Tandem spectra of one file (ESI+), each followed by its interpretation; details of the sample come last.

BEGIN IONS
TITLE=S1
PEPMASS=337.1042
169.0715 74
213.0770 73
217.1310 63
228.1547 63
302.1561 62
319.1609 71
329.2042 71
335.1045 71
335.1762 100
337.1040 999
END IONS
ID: Composition C18H18NaO5+; not identified further. This ion alone may not settle the call. RT = 2.1 min

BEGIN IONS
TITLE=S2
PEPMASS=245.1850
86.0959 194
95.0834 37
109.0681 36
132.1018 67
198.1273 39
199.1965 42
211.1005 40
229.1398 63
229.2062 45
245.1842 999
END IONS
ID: C12H25N2O3+; most likely C12H24N2O3 as [M+H]+. No structure assigned. RT = 2.2 min

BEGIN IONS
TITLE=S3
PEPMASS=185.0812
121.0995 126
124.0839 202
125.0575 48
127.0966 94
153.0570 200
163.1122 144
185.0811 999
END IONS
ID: Composition C9H13O4+; not identified further. This scan alone may not settle the call. RT = 2.2 min

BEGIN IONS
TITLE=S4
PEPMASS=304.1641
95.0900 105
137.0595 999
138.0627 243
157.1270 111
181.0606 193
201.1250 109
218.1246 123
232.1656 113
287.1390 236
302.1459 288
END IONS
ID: Best ion formula, uncertain: C16H22N3O3+. This scan alone may not settle the call. Estimated probability 0.68. RT = 2.2 min.
Chance of each structure for C16H21N3O3 [M+H]+: Val-trp, CC(C)C(N)C(=O)NC(Cc1c[nH]c2ccccc12)C(=O)O: 0.24; something else: 0.76
Assigned peaks: 287.1390 = C16H19N2O3+ (NH3 lost); 181.0606 = C8H9N2O3+ (C8H13N lost); 137.0595 = C8H9O2+ (C8H13N3O lost)

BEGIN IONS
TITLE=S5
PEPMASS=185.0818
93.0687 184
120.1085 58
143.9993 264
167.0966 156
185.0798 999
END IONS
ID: Best ion formula, uncertain: C9H13O4+. This scan alone may not settle the call. RT = 2.2 min

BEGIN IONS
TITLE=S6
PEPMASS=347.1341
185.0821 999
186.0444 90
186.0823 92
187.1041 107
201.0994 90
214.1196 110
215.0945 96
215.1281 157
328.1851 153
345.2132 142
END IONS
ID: C15H23O9+; most likely C15H22O9 as [M+H]+. No structure assigned. This scan alone may not settle the call. Estimated probability 0.86. RT = 2.2 min.
Assigned peaks: 215.1281 = C11H19O4+ (C4H4O5 lost); 185.0821 = C9H13O4+ (C6H10O5 lost)

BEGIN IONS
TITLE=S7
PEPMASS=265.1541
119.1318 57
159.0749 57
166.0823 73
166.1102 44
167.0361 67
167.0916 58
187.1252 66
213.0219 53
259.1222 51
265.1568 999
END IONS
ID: Best ion formula, uncertain: C14H21N2O3+. This scan alone may not settle the call. RT = 2.2 min

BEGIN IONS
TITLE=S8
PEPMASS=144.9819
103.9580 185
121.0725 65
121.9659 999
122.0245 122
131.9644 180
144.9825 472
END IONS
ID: Best ion formula, uncertain: C5H2N2NaS+. This scan alone may not settle the call. Some main peaks are unassigned, so the spectrum may be mixed. RT = 2.1 min

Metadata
Species: Homo sapiens
Instrument: maXis
Preparation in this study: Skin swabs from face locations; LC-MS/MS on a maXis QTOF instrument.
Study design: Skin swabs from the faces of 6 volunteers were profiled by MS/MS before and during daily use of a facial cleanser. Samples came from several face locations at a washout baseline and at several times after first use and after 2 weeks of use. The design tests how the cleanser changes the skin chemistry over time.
Treatment: Colgate facial cleanser
Material: facial skin swab
Time: day 14, 84 hours after use
Data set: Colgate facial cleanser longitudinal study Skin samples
